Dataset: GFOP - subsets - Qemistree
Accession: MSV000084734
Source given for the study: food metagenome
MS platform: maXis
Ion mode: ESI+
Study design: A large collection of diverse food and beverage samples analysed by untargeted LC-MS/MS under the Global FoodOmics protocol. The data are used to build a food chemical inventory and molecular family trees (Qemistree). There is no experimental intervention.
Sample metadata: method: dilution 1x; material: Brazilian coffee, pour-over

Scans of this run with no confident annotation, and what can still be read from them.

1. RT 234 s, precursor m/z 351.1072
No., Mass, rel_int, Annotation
1, 177.054, 100, C10H9O3+
2, 145.028, 63, C9H5O2+
3, 149.060, 11, C9H9O2+
4, 178.057, 8, 
5, 117.033, 7, C8H5O+
6, 146.030, 5, 
7, 111.043, 3, 
8, 195.066, 3, 
9, 163.040, 2, 
Annotation?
Ion formula C17H19O8+; adduct and structure open. Class: Cinnamic acids and derivatives. (p = 1.00).
Candidates, with the chance of each: 30% 3-O-Feruloylquinic acid, COc1cc(C=CC(=O)OC2CC(O)(C(=O)O)CC(O)C2O)ccc1O as [M+H-H2O]+; 10% 3-Feruloyl-1,5-quinolactone, COc1cc(C=CC(=O)OC2CC3(O)CC(OC3=O)C2O)ccc1O as [M+H]+; 8% 4-Feruloyl-1,5-quinolactone, COc1cc(C=CC(=O)OC2C(O)CC3(O)CC2OC3=O)ccc1O as [M+H]+; 7% 4-Feruloylquinic acid, COc1cc(C=CC(=O)OC2C(O)CC(O)(C(=O)O)CC2O)ccc1O as [M+H-H2O]+; 4% COc1cc(C=CC(=O)OC2CC(C(=O)O)=CC(O)C2O)ccc1O as [M+H]+; 41% other

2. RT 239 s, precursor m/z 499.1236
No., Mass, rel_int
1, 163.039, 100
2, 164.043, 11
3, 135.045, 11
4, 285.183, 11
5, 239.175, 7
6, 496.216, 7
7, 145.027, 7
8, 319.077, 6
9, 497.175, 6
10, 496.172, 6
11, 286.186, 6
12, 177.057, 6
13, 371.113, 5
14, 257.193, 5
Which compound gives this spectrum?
No formula scored well. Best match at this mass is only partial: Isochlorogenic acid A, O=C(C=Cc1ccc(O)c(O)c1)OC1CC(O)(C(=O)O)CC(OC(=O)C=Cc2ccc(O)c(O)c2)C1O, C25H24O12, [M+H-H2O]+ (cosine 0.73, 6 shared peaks).

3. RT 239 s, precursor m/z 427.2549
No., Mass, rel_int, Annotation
1, 197.128, 100, C10H17N2O2+
2, 86.097, 81, C5H12N+
3, 203.140, 46, C9H19N2O3+
4, 163.039, 22, 
5, 198.131, 18, 
6, 225.123, 18, C11H17N2O3+
7, 177.057, 11, C13H7N+•
8, 149.060, 11, C9H9O2+
9, 84.045, 9, 
10, 245.081, 8, 
11, 87.100, 8, 
12, 310.212, 7, C16H28N3O3+
13, 120.083, 7, 
14, 303.107, 7, 
Identity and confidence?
Ion C20H35N4O6+, likely [M+H]+ of C20H34N4O6; structure open. (p = 0.80).
Candidates for C20H34N4O6 [M+H]+, with the chance of each: 7% CC(C)CC(NC(=O)C(CC(C)C)NC(=O)C1CCC(=O)N1)C(=O)NC(C)C(=O)O (in silico); 5% CCC(C)C(NC(=O)C1CCC(=O)N1)C(=O)NC(C(=O)NC(C)C(=O)O)C(C)CC (in silico); 3% CCC(C)C(NC(=O)C1CCC(=O)N1)C(=O)NC(CC(C)C)C(=O)NC(C)C(=O)O (in silico); 85% other

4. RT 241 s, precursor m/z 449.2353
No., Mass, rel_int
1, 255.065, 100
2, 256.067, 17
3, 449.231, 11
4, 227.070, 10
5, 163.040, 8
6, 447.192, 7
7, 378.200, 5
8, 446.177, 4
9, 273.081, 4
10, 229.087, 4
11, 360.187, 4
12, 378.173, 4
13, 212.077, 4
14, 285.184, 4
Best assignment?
Ion formula C20H34N4NaO6+; adduct and structure open. Another ion of the same compound would help confirm this. Much of the strong signal is not assigned to this ion.

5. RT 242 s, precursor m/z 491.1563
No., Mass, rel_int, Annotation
1, 189.054, 100, C11H9O3+
2, 137.059, 39, C8H9O2+
3, 299.092, 22, C17H15O5+
4, 190.058, 17, 
5, 161.060, 16, C10H9O2+
6, 163.039, 8, 
7, 297.074, 7, C17H13O5+
8, 300.094, 5, 
9, 207.064, 5, C11H11O4+
10, 133.064, 5, C9H9O+
11, 143.049, 4, 
12, 279.062, 3, 
13, 156.077, 3, 
14, 171.047, 3, 
What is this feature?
Ion formula probably C24H27O11+. (p = 0.58)

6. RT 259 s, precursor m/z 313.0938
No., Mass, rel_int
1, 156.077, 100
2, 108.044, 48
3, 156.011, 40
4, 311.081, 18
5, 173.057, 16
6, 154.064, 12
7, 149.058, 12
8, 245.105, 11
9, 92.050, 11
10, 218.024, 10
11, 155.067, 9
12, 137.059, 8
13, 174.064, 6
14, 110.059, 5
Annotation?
By mass alone: 108.044 C6H6NO+. No formula scored well. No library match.

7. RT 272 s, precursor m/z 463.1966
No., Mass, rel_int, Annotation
1, 188.069, 100, C9H8N4O+•
2, 159.089, 34, 
3, 231.111, 32, 
4, 146.058, 29, 
5, 120.082, 25, 
6, 205.095, 16, 
7, 189.072, 16, 
8, 461.136, 14, 
9, 299.113, 9, C15H15N4O3+
10, 187.087, 7, C11H11N2O+
11, 186.093, 7, 
12, 118.067, 6, 
13, 463.197, 6, precursor
14, 139.043, 6, 
Best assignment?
Ion C25H27N4O5+, likely [M+H]+ of C25H26N4O5; structure open. Class: Carboxylic acids and derivatives. (p = 0.89).
Candidates for C25H26N4O5 [M+H]+, with the chance of each: 18% O=C1CCC(C(=O)NC(Cc2ccccc2)C(=O)NC(Cc2c[nH]c3ccccc23)C(=O)O)N1 (in silico); 10% O=C(CCC1NC(=O)C(Cc2ccccc2)NC1=O)NC(Cc1c[nH]c2ccccc12)C(=O)O; 72% other

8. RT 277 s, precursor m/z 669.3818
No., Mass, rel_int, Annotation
1, 397.208, 100, 
2, 425.203, 97, C19H29N4O7+
3, 86.097, 72, C5H12N+
4, 312.118, 55, C13H18N3O6+
5, 245.185, 26, C12H25N2O3+
6, 538.283, 23, 
7, 313.121, 21, 
8, 398.213, 19, 
9, 241.084, 15, C11H9N6O+
10, 284.125, 14, C12H18N3O5+
11, 426.209, 13, 
12, 622.027, 11, 
13, 539.296, 11, 
14, 199.185, 10, 
What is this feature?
Ion C31H53N6O10+, likely [M+H]+ of C31H52N6O10; structure open. (p = 0.77)

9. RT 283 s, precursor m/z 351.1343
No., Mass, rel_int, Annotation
1, 147.044, 100, C9H7O2+
2, 119.050, 21, C8H7O+
3, 148.044, 11, 
4, 163.040, 5, 
What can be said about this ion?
[M+H]+ of C20H18N2O4; a weak lead is O=C(C=Cc1ccc(O)cc1)NC(Cc1c[nH]c2ccccc12)C(=O)O or something close to it. (p = 0.51).
Candidates for C20H18N2O4 [M+H]+, with the chance of each: 35% O=C(C=Cc1ccc(O)cc1)NC(Cc1c[nH]c2ccccc12)C(=O)O; 5% NC(Cc1c[nH]c2ccccc12)C(=O)OC(=O)C=Cc1ccc(O)cc1; 60% other

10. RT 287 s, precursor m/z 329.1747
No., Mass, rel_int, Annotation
1, 329.175, 100, precursor
2, 137.059, 29, C8H9O2+
3, 293.153, 22, C20H21O2+ loss of 2 H2O
4, 123.044, 17, C7H7O2+
5, 213.091, 17, C14H13O2+
6, 267.139, 14, 
7, 161.061, 13, 
8, 237.126, 12, C17H17O+ loss of C3H8O3
9, 251.105, 12, C17H15O2+ loss of C3H10O2
10, 145.101, 11, C11H13+
11, 249.128, 11, C18H17O+ loss of C2H8O3
12, 143.085, 11, C11H11+
13, 311.167, 10, 
14, 119.087, 10, 
Which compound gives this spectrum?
Ion C20H25O4+, likely [M+H]+ of C20H24O4; structure open. (p = 0.83)

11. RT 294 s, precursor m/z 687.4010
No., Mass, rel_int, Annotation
1, 687.400, 100, precursor
2, 357.203, 27, 
3, 685.285, 11, 
4, 163.040, 9, 
5, 544.342, 7, 
6, 353.102, 7, 
7, 590.357, 7, 
8, 358.206, 6, 
9, 136.075, 6, C8H10NO+
10, 269.121, 6, 
11, 81.036, 6, 
12, 684.278, 6, 
13, 175.046, 5, C4H7N4O4+
14, 120.079, 5, C6H11NNa+
Best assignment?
Ion C33H56N6NaO8+, likely [M+Na]+ of C33H56N6O8; structure open. Another ion of the same compound would help confirm this. (p = 0.84)

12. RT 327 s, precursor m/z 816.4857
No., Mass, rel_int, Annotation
1, 501.271, 100, 
2, 136.076, 97, C8H10NO+
3, 572.308, 91, C29H42N5O7+
4, 338.208, 54, 
5, 473.277, 35, 
6, 573.311, 32, 
7, 502.275, 29, 
8, 685.392, 18, 
9, 235.106, 12, C10H13N5O2+•
10, 86.097, 11, C5H12N+
11, 348.189, 10, 
12, 137.079, 9, 
13, 339.210, 9, 
14, 245.186, 9, C12H25N2O3+
What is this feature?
Ion C41H66N7O10+, likely [M+H]+ of C41H65N7O10; structure open. (p = 0.75)

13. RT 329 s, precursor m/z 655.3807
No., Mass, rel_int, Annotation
1, 281.150, 100, 
2, 228.170, 59, C11H22N3O2+
3, 183.149, 49, C10H19N2O+
4, 211.142, 28, C9H17N5O+•
5, 428.218, 22, C23H30N3O5+
6, 282.153, 13, 
7, 229.173, 12, 
8, 184.153, 9, 
9, 212.146, 8, 
10, 70.066, 8, C4H8N+
11, 525.275, 6, 
12, 429.201, 5, C23H29N2O6+
13, 245.124, 4, 
14, 342.175, 4, 
Annotation?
Ion C34H51N6O7+, likely [M+H]+ of C34H50N6O7; structure open. (p = 0.85)

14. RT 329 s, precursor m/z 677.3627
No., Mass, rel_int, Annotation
1, 677.364, 100, precursor
2, 494.273, 13, C25H37N5NaO4+
3, 495.279, 3, 
4, 422.209, 2, 
5, 423.207, 1, 
6, 250.149, 1, 
What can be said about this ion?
Ion formula probably C34H50N6NaO7+. (p = 0.67)

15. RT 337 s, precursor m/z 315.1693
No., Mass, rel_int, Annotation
1, 167.117, 100, C9H15N2O+
2, 138.079, 19, C7H10N2O+•
3, 315.172, 15, precursor
4, 168.123, 11, 
5, 151.086, 8, C8H11N2O+
6, 149.058, 6, 
7, 271.180, 6, C17H23N2O+ loss of CO2
8, 105.070, 6, C8H9+
9, 150.078, 4, 
10, 131.000, 4, 
11, 111.055, 4, C5H7N2O+
12, 166.109, 4, 
What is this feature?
Ion formula probably C18H23N2O3+. (p = 0.59)

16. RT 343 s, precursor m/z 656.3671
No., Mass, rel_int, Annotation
1, 229.154, 100, C11H21N2O3+
2, 281.149, 44, C14H21N2O4+
3, 230.158, 14, 
4, 70.065, 9, C4H8N+
5, 282.148, 9, C18H20NO2+
6, 428.217, 7, C23H30N3O5+
7, 253.153, 5, 
8, 156.101, 3, 
9, 217.129, 3, 
Annotation?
Ion formula probably C34H50N5O8+. (p = 0.61)

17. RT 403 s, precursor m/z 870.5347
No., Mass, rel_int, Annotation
1, 320.161, 100, 
2, 438.296, 94, 
3, 325.213, 68, C18H25N6+
4, 439.299, 29, 
5, 551.379, 25, 
6, 321.165, 22, 
7, 326.211, 15, C21H28NO2+
8, 552.388, 12, 
9, 155.081, 11, C7H11N2O2+
10, 86.097, 9, C5H12N+
11, 433.245, 8, 
12, 297.217, 8, C16H29N2O3+
13, 410.300, 6, 
14, 223.109, 6, 
What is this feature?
Ion formula probably C45H72N7O10+. (p = 0.64)

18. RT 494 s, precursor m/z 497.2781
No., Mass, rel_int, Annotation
1, 497.279, 100, precursor
2, 441.216, 28, C24H35NaO4P+ loss of C4H8
3, 442.220, 9, 
4, 309.115, 5, 
Which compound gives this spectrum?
Tentatively bis(2,4-ditert-butylphenyl) hydrogen phosphate, CC(C)(C)c1ccc(OP(=O)(O)Oc2ccc(C(C)(C)C)cc2C(C)(C)C)c(C(C)(C)C)c1 (C28H43O4P, [M+Na]+). Class: Organic phosphoric acids and derivatives. Another ion of the same compound would help confirm this. (p = 0.54)

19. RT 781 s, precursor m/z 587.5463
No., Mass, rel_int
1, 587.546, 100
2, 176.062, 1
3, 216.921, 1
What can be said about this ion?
Ion formula C36H72N2NaO2+; adduct and structure open. Another ion of the same compound would help confirm this.
